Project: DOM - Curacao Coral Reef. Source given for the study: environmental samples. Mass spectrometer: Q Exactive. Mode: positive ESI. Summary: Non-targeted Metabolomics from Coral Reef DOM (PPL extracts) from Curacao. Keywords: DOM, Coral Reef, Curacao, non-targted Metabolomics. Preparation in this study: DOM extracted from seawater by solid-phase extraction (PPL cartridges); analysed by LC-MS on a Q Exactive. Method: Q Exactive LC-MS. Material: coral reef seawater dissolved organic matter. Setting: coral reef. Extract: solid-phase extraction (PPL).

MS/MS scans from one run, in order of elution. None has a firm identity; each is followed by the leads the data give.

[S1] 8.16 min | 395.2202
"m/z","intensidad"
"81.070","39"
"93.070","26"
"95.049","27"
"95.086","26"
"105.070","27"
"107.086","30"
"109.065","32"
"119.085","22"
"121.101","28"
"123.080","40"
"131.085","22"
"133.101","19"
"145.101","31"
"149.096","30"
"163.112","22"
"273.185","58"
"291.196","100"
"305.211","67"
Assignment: By mass alone: 163.112 C11H15O+, 149.096 C10H13O+, 145.101 C11H13+, 133.101 C10H13+, 131.085 C10H11+, 123.080 C8H11O+, 121.101 C9H13+, 119.085 C9H11+, 109.065 C7H9O+, 107.086 C8H11+, 105.070 C8H9+, 95.086 C7H11+, 95.049 C6H7O+, 93.070 C7H9+, 81.070 C6H9+.

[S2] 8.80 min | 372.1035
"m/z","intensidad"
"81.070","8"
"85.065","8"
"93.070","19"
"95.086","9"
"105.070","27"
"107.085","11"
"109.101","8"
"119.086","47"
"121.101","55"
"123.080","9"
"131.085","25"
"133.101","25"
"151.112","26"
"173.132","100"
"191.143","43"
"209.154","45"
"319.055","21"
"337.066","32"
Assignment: Tentative formulas, best first: C17H23ClNO4S+ (100% of fragment height). Precursor loses H2O + NH3 to 337.066. By mass alone: 151.112 C10H15O+, 133.101 C10H13+, 131.085 C10H11+, 123.080 C8H11O+, 121.101 C9H13+, 119.086 C9H11+, 109.101 C8H13+, 107.085 C8H11+, 105.070 C8H9+, 95.086 C7H11+, 93.070 C7H9+, 85.065 C5H9O+, 81.070 C6H9+.

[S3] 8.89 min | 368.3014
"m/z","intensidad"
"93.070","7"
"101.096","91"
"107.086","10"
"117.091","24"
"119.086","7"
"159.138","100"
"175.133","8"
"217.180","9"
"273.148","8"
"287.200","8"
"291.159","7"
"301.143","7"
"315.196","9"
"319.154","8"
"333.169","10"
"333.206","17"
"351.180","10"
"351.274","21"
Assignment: Precursor loses NH3 to 351.274. By mass alone: 159.138 C9H19O2+, 119.086 C9H11+, 117.091 C6H13O2+, 107.086 C8H11+, 101.096 C6H13O+, 93.070 C7H9+.

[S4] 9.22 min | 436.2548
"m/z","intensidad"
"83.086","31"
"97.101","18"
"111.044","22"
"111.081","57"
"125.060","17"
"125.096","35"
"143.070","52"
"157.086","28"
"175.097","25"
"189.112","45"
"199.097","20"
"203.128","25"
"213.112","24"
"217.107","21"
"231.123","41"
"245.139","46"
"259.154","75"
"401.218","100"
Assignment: Best ion formula, uncertain: C20H38NO9+.
Peak formulas, by exact mass: 83.086: C6H11+; 97.101: C7H13+; 111.044: C6H7O2+; 111.081: C7H11O+; 125.060: C7H9O2+; 125.096: C8H13O+; 143.070: C7H11O3+; 157.086: C8H13O3+; 175.097: C8H15O4+; 189.112: C9H17O4+; 199.097: C10H15O4+; 203.128: C10H19O4+; 213.112: C11H17O4+; 217.107: C10H17O5+; 231.123: C11H19O5+; 245.139: C12H21O5+ (loss of C8H17NO4); 259.154: C13H23O5+ (loss of C7H15NO4); 401.218: C20H33O8+ (loss of H2O + NH3)

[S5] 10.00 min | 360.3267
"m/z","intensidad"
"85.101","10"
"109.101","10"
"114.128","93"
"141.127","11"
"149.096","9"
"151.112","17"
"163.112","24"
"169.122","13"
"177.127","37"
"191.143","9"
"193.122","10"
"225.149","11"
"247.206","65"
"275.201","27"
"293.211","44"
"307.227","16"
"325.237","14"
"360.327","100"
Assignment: C24H42NO+; most likely C24H41NO as [M+H]+. No structure assigned. Confidence 0.79.
Peak formulas, by exact mass: 85.101: C6H13+; 109.101: C8H13+; 114.128: C7H16N+; 141.127: C9H17O+; 149.096: C10H13O+; 151.112: C10H15O+; 163.112: C11H15O+ (loss of C13H27N); 177.127: C12H17O+ (loss of C12H25N); 191.143: C13H19O+ (loss of C11H23N); 247.206: C17H27O+ (loss of C7H15N); 360.327: C24H42NO+ precursor

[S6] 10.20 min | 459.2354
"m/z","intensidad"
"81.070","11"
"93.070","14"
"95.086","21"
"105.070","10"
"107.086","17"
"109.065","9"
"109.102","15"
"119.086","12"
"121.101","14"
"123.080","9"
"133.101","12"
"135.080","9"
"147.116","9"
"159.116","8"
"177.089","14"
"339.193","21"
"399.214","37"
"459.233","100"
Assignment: Best ion formula, uncertain: C24H36NaO7+. Confidence 0.57.
Peak formulas, by exact mass: 81.070: C6H9+; 93.070: C7H9+; 95.086: C7H11+; 105.070: C8H9+; 107.086: C8H11+; 109.065: C7H9O+; 109.102: C8H13+; 119.086: C9H11+; 121.101: C9H13+; 123.080: C8H11O+; 133.101: C10H13+; 135.080: C9H11O+; 147.116: C11H15+; 159.116: C12H15+; 177.089: C9H14NaO2+; 339.193: C20H28NaO3+ (loss of C4H8O4); 399.214: C22H32NaO5+ (loss of C2H4O2); 459.233: C24H36NaO7+ precursor

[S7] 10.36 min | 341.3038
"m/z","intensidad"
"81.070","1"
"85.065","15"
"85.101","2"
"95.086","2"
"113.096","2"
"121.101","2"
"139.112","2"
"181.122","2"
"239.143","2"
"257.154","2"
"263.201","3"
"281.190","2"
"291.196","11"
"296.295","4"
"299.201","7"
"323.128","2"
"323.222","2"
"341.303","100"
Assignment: By mass alone: 139.112 C9H15O+, 121.101 C9H13+, 113.096 C7H13O+, 95.086 C7H11+, 85.101 C6H13+, 85.065 C5H9O+, 81.070 C6H9+.

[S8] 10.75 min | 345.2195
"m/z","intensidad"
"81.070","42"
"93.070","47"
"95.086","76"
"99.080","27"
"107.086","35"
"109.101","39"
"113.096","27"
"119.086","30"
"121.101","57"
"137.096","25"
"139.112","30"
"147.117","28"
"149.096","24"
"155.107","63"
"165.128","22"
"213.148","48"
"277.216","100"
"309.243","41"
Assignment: Tentative formulas, best first: C18H34O4P+ (91% of fragment height). Precursor loses HCl to 309.243. By mass alone: 165.128 C11H17O+, 155.107 C9H15O2+, 149.096 C10H13O+, 147.117 C11H15+, 139.112 C9H15O+, 137.096 C9H13O+, 121.101 C9H13+, 119.086 C9H11+, 113.096 C7H13O+, 109.101 C8H13+, 107.086 C8H11+, 99.080 C6H11O+, 95.086 C7H11+, 93.070 C7H9+, 81.070 C6H9+.

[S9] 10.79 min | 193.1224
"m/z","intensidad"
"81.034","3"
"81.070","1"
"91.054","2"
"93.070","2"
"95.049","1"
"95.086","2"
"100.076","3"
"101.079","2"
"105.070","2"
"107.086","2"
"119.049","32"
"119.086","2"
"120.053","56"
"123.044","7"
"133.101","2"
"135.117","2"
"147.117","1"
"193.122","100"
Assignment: Ion formula C12H17O2+; adduct and structure open.

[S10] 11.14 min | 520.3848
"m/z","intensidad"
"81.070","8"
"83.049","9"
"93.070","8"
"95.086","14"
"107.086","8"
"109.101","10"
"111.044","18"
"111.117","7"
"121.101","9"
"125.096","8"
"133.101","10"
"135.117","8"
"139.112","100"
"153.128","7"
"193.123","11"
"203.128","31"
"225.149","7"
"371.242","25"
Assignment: Tentative formulas, best first: C27H54NO8+ (93% of fragment height). Under C27H54NO8+: fragments: 225.149 C13H21O3+, 203.128 C10H19O4+, 193.123 C12H17O2+, 153.128 C10H17O+, 139.112 C9H15O+, 135.117 C10H15+, 133.101 C10H13+, 125.096 C8H13O+, 121.101 C9H13+, 111.117 C8H15+, 111.044 C6H7O2+, 109.101 C8H13+, 107.086 C8H11+, 95.086 C7H11+, 93.070 C7H9+, 83.049 C5H7O+, 81.070 C6H9+.

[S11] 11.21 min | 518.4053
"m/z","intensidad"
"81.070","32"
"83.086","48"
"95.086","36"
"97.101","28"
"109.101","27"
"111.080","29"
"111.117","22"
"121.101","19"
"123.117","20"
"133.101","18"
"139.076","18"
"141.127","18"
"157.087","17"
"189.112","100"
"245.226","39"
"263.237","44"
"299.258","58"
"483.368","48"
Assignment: Best ion formula, uncertain: C28H56NO7+. Confidence 0.57.
Peak formulas, by exact mass: 81.070: C6H9+; 83.086: C6H11+; 95.086: C7H11+; 97.101: C7H13+; 109.101: C8H13+; 111.080: C7H11O+; 111.117: C8H15+; 121.101: C9H13+; 123.117: C9H15+; 133.101: C10H13+; 139.076: C8H11O2+; 141.127: C9H17O+; 157.087: C8H13O3+; 189.112: C9H17O4+; 245.226: C18H29+; 263.237: C18H31O+; 299.258: C18H35O3+; 483.368: C28H51O6+ (loss of H2O + NH3)

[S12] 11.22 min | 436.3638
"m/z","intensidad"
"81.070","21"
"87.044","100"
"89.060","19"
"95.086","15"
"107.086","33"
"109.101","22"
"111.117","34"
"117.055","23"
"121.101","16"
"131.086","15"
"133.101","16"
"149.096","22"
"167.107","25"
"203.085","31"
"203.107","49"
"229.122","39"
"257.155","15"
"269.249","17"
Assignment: C23H50NO6+; most likely C23H46O6 as [M+NH4]+. No structure assigned. This scan alone may not settle the call. Confidence 0.75.
Peak formulas, by exact mass: 81.070: C6H9+; 87.044: C4H7O2+; 95.086: C7H11+; 107.086: C8H11+; 109.101: C8H13+; 111.117: C8H15+; 117.055: C5H9O3+; 121.101: C9H13+; 131.086: C10H11+; 133.101: C10H13+; 149.096: C10H13O+; 167.107: C10H15O2+

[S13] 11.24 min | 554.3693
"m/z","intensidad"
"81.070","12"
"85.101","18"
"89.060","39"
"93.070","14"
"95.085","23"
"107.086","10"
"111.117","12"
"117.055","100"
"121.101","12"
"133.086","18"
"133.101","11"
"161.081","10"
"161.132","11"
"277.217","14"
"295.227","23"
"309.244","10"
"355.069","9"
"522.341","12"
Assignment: Best ion formula, uncertain: C30H52NO8+. Confidence 0.73.
Peak formulas, by exact mass: 81.070: C6H9+; 85.101: C6H13+; 93.070: C7H9+; 95.085: C7H11+; 107.086: C8H11+; 111.117: C8H15+; 117.055: C5H9O3+; 121.101: C9H13+; 133.101: C10H13+; 161.081: C7H13O4+; 161.132: C12H17+; 277.217: C18H29O2+; 295.227: C18H31O3+

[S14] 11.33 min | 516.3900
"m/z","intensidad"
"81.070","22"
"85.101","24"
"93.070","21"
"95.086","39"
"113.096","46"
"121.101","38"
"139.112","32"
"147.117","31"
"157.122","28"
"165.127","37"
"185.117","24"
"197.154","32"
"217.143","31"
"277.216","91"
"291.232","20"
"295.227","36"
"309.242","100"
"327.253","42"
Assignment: Best ion formula, uncertain: C28H54NO7+. This ion alone may not settle the call. Confidence 0.86.
Peak formulas, by exact mass: 81.070: C6H9+; 85.101: C6H13+; 93.070: C7H9+; 95.086: C7H11+; 113.096: C7H13O+; 121.101: C9H13+; 139.112: C9H15O+; 147.117: C11H15+; 157.122: C9H17O2+; 165.127: C11H17O+; 185.117: C10H17O3+; 197.154: C12H21O2+; 217.143: C11H21O4+; 277.216: C18H29O2+; 295.227: C18H31O3+; 309.242: C19H33O3+; 327.253: C19H35O4+ (loss of C9H19NO3)

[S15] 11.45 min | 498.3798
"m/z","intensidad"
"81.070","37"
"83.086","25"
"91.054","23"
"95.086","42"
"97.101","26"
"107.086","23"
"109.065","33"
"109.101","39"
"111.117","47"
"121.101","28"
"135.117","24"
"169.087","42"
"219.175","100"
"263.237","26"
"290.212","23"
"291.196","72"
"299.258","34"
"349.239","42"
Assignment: C28H52NO6+; most likely C28H48O6 as [M+NH4]+. No structure assigned. This scan alone may not settle the call. Confidence 0.89.
Peak formulas, by exact mass: 81.070: C6H9+; 83.086: C6H11+; 91.054: C7H7+; 95.086: C7H11+; 97.101: C7H13+; 107.086: C8H11+; 109.065: C7H9O+; 109.101: C8H13+; 111.117: C8H15+; 121.101: C9H13+; 135.117: C10H15+; 169.087: C9H13O3+; 219.175: C15H23O+; 263.237: C18H31O+; 299.258: C18H35O3+ (loss of C10H17NO3)
